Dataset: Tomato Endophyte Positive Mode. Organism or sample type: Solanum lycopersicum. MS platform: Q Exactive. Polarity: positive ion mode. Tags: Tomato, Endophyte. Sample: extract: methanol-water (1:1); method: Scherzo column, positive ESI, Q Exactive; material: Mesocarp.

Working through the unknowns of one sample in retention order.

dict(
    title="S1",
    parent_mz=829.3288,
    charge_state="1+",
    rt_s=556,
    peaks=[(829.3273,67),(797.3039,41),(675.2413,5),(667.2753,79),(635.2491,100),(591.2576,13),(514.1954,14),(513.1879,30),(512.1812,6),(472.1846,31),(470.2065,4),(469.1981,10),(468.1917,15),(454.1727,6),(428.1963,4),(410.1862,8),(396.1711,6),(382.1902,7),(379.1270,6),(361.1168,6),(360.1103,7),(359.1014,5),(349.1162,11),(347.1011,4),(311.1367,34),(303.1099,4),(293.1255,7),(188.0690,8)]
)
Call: Tentatively C=CC1=C(C)C(Cc2[nH]c(C3c4[nH]c(Cc5[nH]c(C=O)c(C)c5CCOC5OC(CO)C(O)C(O)C5O)c(C)c4C(=O)C3C(=O)OC)c(CCC(=O)O)c2C)NC1=O or a related isomer (C41H50N4O13, [M+Na]+). Estimated probability 0.52.
Possible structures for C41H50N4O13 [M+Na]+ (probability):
- C=CC1=C(C)C(Cc2[nH]c(C3c4[nH]c(Cc5[nH]c(C=O)c(C)c5CCOC5OC(CO)C(O)C(O)C5O)c(C)c4C(=O)C3C(=O)OC)c(CCC(=O)O)c2C)NC1=O 0.41
- C=CC1=C(C)C(Cc2[nH]c(C3c4[nH]c(Cc5[nH]c(C=O)c(C)c5CCO)c(C)c4C(=O)C3C(=O)OC)c(CCC(=O)OC3OC(CO)C(O)C(O)C3O)c2C)NC1=O (in silico) 0.03
- not listed 0.56
Peak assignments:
- 829.3273 C41H50N4NaO13+ precursor
- 797.3039 C40H46N4NaO12+ (loss of CH4O)
- 667.2753 C35H40N4NaO8+
- 188.0690 C9H11NNaO2+

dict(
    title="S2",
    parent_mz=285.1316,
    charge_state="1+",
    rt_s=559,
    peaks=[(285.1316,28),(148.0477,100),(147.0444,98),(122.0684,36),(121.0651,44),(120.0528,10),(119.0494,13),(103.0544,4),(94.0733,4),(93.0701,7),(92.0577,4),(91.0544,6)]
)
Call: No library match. Formula: undetermined. Low-mass fragments fit 121.0651 C8H9O+, 93.0701 C7H9+, 91.0544 C7H7+.

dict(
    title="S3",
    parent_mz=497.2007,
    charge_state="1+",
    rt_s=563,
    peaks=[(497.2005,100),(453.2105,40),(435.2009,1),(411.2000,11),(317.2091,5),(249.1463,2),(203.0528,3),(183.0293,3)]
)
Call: C22H34NaO11+; most likely C22H34O11 as [M+Na]+. No structure assigned. Estimated probability 0.90.
Peak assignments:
- 497.2005 C22H34NaO11+ precursor
- 453.2105 C21H34NaO9+ (loss of CO2)
- 411.2000 C19H32NaO8+ (loss of C3H2O3)
- 317.2091 C18H30NaO3+
- 249.1463 C13H22NaO3+
- 203.0528 C6H12NaO6+
- 183.0293 C8H7O5+

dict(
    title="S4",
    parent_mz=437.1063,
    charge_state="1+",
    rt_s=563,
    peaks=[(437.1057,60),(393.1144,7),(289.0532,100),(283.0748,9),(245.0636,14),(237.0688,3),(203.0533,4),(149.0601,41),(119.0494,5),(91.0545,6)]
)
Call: Best ion formula, uncertain: C18H22NaO11+. Another ion of the same compound would help confirm this. Estimated probability 0.73.
Peak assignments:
- 437.1057 C18H22NaO11+ precursor
- 393.1144 C17H22NaO9+ (loss of CO2)
- 289.0532 C9H14NaO9+
- 245.0636 C8H14NaO7+
- 149.0601 C9H9O2+
- 119.0494 C8H7O+
- 91.0545 C7H7+

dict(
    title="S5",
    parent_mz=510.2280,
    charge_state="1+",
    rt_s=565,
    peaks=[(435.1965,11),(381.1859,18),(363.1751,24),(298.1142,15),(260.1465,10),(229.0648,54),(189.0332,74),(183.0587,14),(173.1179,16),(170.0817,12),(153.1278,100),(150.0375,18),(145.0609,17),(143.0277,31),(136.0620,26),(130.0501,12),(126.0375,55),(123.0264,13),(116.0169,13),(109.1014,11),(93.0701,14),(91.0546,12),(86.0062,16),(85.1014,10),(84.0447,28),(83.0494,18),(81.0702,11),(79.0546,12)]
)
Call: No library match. Candidate ion formulas, none certain: C24H36N3O7S+ 0.12. Neutral losses: C2H5NO2 to 435.1965, C5H7NO3 to 381.1859. Low-mass fragments fit 173.1179 C9H17O3+, 170.0817 C8H12NO3+, 153.1278 C10H17O+, 145.0609 C5H9N2O3+, 130.0501 C5H8NO3+, 109.1014 C8H13+, 93.0701 C7H9+, 91.0546 C7H7+, 85.1014 C6H13+, 84.0447 C4H6NO+, 83.0494 C5H7O+, 81.0702 C6H9+, 79.0546 C6H7+.

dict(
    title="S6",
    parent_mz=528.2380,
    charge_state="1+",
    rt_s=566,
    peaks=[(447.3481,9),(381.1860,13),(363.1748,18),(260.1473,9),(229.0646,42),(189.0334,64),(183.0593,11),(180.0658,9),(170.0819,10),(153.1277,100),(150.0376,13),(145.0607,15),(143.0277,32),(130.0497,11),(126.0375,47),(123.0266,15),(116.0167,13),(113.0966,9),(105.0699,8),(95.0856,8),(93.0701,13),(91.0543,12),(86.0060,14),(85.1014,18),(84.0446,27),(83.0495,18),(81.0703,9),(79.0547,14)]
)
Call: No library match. Candidate ion formulas, none certain: C24H38N3O8S+ 0.12. Low-mass fragments fit 170.0819 C8H12NO3+, 153.1277 C10H17O+, 145.0607 C5H9N2O3+, 130.0497 C5H8NO3+, 113.0966 C7H13O+, 105.0699 C8H9+, 95.0856 C7H11+, 93.0701 C7H9+, 91.0543 C7H7+, 85.1014 C6H13+, 84.0446 C4H6NO+, 83.0495 C5H7O+, 81.0703 C6H9+, 79.0547 C6H7+.

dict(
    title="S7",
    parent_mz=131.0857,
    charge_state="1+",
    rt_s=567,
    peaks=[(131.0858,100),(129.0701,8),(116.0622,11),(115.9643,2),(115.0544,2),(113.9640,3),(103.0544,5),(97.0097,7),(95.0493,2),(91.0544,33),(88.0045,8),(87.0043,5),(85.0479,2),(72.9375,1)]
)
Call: Best ion formula, uncertain: C10H11+. Estimated probability 0.70.
Peak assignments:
- 131.0858 C10H11+ precursor
- 116.0622 C9H8+•
- 115.0544 C9H7+ (loss of CH4)
- 103.0544 C8H7+ (loss of C2H4)
- 91.0544 C7H7+ (loss of C3H4)

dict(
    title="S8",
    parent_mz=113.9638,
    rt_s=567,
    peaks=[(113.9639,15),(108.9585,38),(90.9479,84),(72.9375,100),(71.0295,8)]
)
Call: Probably not a sample metabolite as such: iron adduct ion, FeC2H4NO+. Estimated probability 0.97.

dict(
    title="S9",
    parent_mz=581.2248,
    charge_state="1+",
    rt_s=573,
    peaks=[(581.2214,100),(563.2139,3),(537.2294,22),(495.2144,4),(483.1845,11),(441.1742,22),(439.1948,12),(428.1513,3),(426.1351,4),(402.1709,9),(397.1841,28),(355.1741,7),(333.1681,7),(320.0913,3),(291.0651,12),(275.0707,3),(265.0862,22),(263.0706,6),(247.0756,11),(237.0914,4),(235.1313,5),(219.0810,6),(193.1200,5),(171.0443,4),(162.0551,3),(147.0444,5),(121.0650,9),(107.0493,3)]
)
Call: C26H38NaO13+; most likely C26H38O13 as [M+Na]+. No structure assigned. This scan alone may not settle the call. Estimated probability 0.92.
Peak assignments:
- 581.2214 C26H38NaO13+ precursor
- 563.2139 C26H36NaO12+ (loss of H2O)
- 537.2294 C25H38NaO11+ (loss of CO2)
- 397.1841 C18H30NaO8+
- 333.1681 C17H26NaO5+
- 320.0913 C16H16O7+•
- 291.0651 C18H11O4+
- 275.0707 C18H11O3+
- 265.0862 C17H13O3+
- 263.0706 C17H11O3+
- 247.0756 C17H11O2+
- 237.0914 C16H13O2+
- 235.1313 C12H20NaO3+
- 219.0810 C16H11O+
- 193.1200 C10H18NaO2+
- 171.0443 C11H7O2+
- 147.0444 C9H7O2+
- 121.0650 C8H9O+
- 107.0493 C7H7O+

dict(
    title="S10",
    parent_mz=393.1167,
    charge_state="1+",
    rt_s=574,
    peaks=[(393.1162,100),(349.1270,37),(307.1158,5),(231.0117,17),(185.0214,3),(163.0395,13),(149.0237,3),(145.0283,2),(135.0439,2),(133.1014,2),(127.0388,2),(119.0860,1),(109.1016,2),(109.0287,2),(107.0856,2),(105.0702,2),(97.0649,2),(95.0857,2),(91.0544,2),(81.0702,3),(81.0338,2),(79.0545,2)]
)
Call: Best ion formula, uncertain: C17H22NaO9+. Estimated probability 0.69.
Peak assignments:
- 393.1162 C17H22NaO9+ precursor
- 349.1270 C16H22NaO7+ (loss of CO2)
- 307.1158 C14H20NaO6+ (loss of C3H2O3)
- 231.0117 C6H8NaO8+
- 185.0214 C9H6NaO3+
- 163.0395 C9H7O3+
- 149.0237 C8H5O3+
- 145.0283 C9H5O2+
- 135.0439 C8H7O2+
- 133.1014 C10H13+
- 127.0388 C6H7O3+
- 109.1016 C8H13+
- 109.0287 C6H5O2+
- 107.0856 C8H11+
- 105.0702 C8H9+
- 97.0649 C6H9O+
- 95.0857 C7H11+
- 91.0544 C7H7+
- 81.0702 C6H9+
- 81.0338 C5H5O+
- 79.0545 C6H7+

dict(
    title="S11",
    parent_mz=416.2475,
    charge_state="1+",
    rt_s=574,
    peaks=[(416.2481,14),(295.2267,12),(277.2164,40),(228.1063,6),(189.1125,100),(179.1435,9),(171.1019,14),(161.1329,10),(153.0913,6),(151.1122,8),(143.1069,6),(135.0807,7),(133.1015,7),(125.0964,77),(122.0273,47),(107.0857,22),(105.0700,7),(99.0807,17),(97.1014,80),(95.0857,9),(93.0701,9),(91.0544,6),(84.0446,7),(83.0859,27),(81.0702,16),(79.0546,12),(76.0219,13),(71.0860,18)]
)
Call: C21H38NO5S+; most likely C21H37NO5S as [M+H]+. No structure assigned. Estimated probability 0.70.
Possible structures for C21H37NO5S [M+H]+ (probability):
- CCCCCC=CC(CC(=O)CCCCCCCC(=O)O)SCC(N)C(=O)O (in silico) 0.15
- not listed 0.85
Peak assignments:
- 416.2481 C21H38NO5S+ precursor
- 295.2267 C18H31O3+
- 277.2164 C18H29O2+
- 228.1063 C11H18NO2S+
- 189.1125 C9H17O4+
- 179.1435 C12H19O+
- 171.1019 C9H15O3+
- 161.1329 C12H17+
- 153.0913 C9H13O2+
- 151.1122 C10H15O+
- 143.1069 C8H15O2+
- 135.0807 C9H11O+
- 133.1015 C10H13+
- 125.0964 C8H13O+
- 122.0273 C3H8NO2S+
- 107.0857 C8H11+
- 105.0700 C8H9+
- 99.0807 C6H11O+
- 97.1014 C7H13+
- 95.0857 C7H11+
- 93.0701 C7H9+
- 91.0544 C7H7+
- 84.0446 C4H6NO+
- 83.0859 C6H11+
- 81.0702 C6H9+
- 79.0546 C6H7+
- 76.0219 C2H6NS+
- 71.0860 C5H11+

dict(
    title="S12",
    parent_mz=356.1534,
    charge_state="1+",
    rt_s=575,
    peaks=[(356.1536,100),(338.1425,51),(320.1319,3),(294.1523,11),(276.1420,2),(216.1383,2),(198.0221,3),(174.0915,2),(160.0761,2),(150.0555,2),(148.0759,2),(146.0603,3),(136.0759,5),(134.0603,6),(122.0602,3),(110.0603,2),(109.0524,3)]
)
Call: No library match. Candidate ion formulas, none certain: C17H26NO5S+ 0.88. If right, neutral C17H25NO5S, [M+H]+. If C17H26NO5S+: main product ions: 338.1425 C17H24NO4S+, 320.1319 C17H22NO3S+, 294.1523 C16H24NO2S+, 198.0221 C8H8NO3S+, 150.0555 C8H8NO2+, 148.0759 C9H10NO+, 146.0603 C9H8NO+, 136.0759 C8H10NO+, 134.0603 C8H8NO+, 122.0602 C7H8NO+. Neutral losses: H2O to 338.1425.

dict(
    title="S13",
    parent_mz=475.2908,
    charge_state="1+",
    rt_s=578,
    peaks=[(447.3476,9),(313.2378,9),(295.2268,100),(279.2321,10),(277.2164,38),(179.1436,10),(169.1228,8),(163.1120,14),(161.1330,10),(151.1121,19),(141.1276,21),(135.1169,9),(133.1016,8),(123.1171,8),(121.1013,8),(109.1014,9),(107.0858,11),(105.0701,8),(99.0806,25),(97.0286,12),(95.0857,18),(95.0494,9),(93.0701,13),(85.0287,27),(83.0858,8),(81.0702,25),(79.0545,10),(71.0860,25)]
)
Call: Best ion formula, uncertain: C24H43O9+. Estimated probability 0.76.
Peak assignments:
- 313.2378 C18H33O4+
- 295.2268 C18H31O3+
- 279.2321 C18H31O2+
- 277.2164 C18H29O2+
- 179.1436 C12H19O+
- 169.1228 C10H17O2+
- 163.1120 C11H15O+
- 161.1330 C12H17+
- 151.1121 C10H15O+
- 141.1276 C9H17O+
- 135.1169 C10H15+
- 133.1016 C10H13+
- 123.1171 C9H15+
- 121.1013 C9H13+
- 109.1014 C8H13+
- 107.0858 C8H11+
- 105.0701 C8H9+
- 99.0806 C6H11O+
- 97.0286 C5H5O2+
- 95.0857 C7H11+
- 95.0494 C6H7O+
- 93.0701 C7H9+
- 85.0287 C4H5O2+
- 83.0858 C6H11+
- 81.0702 C6H9+
- 79.0545 C6H7+
- 71.0860 C5H11+

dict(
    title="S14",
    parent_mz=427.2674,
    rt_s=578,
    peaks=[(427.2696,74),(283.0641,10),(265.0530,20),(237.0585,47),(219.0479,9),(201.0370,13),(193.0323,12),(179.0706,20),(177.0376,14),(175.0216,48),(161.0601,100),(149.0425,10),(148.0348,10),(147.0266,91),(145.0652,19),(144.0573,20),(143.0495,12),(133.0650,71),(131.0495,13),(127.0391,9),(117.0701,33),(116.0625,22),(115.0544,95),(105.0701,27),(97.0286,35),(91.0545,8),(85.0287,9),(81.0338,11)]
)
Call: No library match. Candidate ion formulas, none certain: C21H40NaO7+ 0.12. Low-mass fragments fit 117.0701 C9H9+, 115.0544 C9H7+, 105.0701 C8H9+, 97.0286 C5H5O2+, 91.0545 C7H7+, 85.0287 C4H5O2+, 81.0338 C5H5O+.

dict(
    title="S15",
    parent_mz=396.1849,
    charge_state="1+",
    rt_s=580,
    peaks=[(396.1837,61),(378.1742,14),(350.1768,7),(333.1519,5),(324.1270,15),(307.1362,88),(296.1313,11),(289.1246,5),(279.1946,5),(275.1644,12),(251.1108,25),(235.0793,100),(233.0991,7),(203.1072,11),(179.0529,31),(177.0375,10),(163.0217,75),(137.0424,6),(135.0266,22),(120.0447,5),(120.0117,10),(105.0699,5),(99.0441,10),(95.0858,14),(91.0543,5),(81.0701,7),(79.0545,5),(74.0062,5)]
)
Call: Best ion formula, uncertain: C20H30NO5S+. Estimated probability 0.80.
Possible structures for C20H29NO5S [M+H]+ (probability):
- latrunculin B, CC1=CC(=O)OC2CC(CCC(C)C=CCC1)OC(O)(C1CSC(=O)N1)C2 0.20
- not listed 0.80
Peak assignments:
- 396.1837 C20H30NO5S+ precursor
- 378.1742 C20H28NO4S+ (loss of H2O)
- 333.1519 C19H25O3S+ (loss of CH5NO2)
- 324.1270 C16H22NO4S+ (loss of C4H8O)
- 307.1362 C17H23O3S+ (loss of C3H7NO2)
- 296.1313 C15H22NO3S+
- 289.1246 C17H21O2S+
- 279.1946 C17H27O3+
- 275.1644 C17H23O3+
- 251.1108 C14H19O2S+
- 235.0793 C13H15O2S+
- 233.0991 C14H17OS+
- 203.1072 C13H15O2+
- 179.0529 C10H11OS+
- 177.0375 C10H9OS+
- 163.0217 C9H7OS+
- 137.0424 C8H9S+
- 135.0266 C8H7S+
- 120.0447 C7H6NO+
- 120.0117 C3H6NO2S+
- 105.0699 C8H9+
- 99.0441 C5H7O2+
- 95.0858 C7H11+
- 91.0543 C7H7+
- 81.0701 C6H9+
- 79.0545 C6H7+
- 74.0062 C2H4NS+

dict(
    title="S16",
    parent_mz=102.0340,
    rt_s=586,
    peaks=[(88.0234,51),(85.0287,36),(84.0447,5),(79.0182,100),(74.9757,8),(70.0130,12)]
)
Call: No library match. Formula: undetermined.

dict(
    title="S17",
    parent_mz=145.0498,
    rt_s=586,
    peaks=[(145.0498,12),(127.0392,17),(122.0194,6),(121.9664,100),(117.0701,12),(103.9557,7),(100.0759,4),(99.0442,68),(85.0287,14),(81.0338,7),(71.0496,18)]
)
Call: Composition C6H9O4+; not identified further. Estimated probability 1.00.
Peak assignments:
- 145.0498 C6H9O4+ precursor
- 127.0392 C6H7O3+ (loss of H2O)
- 99.0442 C5H7O2+ (loss of CH2O2)
- 85.0287 C4H5O2+ (loss of C2H4O2)
- 81.0338 C5H5O+ (loss of CH2O2 + H2O)
- 71.0496 C4H7O+ (loss of C2H2O3)

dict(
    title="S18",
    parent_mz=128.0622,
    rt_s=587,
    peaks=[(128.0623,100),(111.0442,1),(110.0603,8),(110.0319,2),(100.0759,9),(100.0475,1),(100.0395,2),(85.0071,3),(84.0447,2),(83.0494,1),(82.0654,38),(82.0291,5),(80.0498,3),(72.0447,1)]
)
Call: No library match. Formula: undetermined.

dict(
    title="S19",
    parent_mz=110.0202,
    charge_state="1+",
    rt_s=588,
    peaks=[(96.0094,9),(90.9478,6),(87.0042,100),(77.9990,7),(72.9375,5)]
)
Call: Probably not a sample metabolite as such: magnesium adduct ion, MgC2H4N3O+. This scan alone may not settle the call. Estimated probability 0.90.
